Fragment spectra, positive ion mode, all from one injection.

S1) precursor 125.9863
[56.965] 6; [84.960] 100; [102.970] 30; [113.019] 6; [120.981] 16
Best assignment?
Reads as calcium adduct ion (CaC3H4NO2+). Confidence 0.65. Retention 1296 s.

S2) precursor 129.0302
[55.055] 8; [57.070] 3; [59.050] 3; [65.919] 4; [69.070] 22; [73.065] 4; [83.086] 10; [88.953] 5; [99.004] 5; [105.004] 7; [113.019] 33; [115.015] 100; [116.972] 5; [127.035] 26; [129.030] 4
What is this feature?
Not annotated. Retention 1297 s.

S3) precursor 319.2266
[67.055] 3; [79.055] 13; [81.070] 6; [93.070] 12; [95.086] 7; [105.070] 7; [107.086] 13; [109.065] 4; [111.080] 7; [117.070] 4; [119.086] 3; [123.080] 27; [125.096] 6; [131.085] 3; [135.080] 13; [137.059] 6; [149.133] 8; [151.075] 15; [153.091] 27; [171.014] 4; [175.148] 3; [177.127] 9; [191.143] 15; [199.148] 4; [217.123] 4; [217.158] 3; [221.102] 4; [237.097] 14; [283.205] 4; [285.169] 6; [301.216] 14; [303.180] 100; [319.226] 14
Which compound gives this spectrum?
Ion formula C20H31O3+; adduct and structure open. Confidence 1.00. Retention 1297 s.
Annotated peaks: 79.055 C6H7+ | 81.070 C6H9+ | 93.070 C7H9+ | 95.086 C7H11+ | 105.070 C8H9+ | 107.086 C8H11+ | 109.065 C7H9O+ | 111.080 C7H11O+ | 123.080 C8H11O+ | 125.096 C8H13O+ | 135.080 C9H11O+ | 137.059 C8H9O2+ | 149.133 C11H17+ | 151.075 C9H11O2+ | 153.091 C9H13O2+ | 177.127 C12H17O+ | 191.143 C13H19O+ | 199.148 C15H19+ | 217.123 C14H17O2+ | 301.216 C20H29O2+ (H2O lost) | 319.226 C20H31O3+ precursor

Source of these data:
Species: Pavona decussata
Instrument: ThermoTM Q-ExactiveTM mass spectrometer
Preparation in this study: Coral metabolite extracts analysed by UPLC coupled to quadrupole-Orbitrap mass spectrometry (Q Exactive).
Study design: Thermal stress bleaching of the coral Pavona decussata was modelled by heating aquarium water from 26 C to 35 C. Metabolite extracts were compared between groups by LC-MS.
Sample metadata: material: coral
Data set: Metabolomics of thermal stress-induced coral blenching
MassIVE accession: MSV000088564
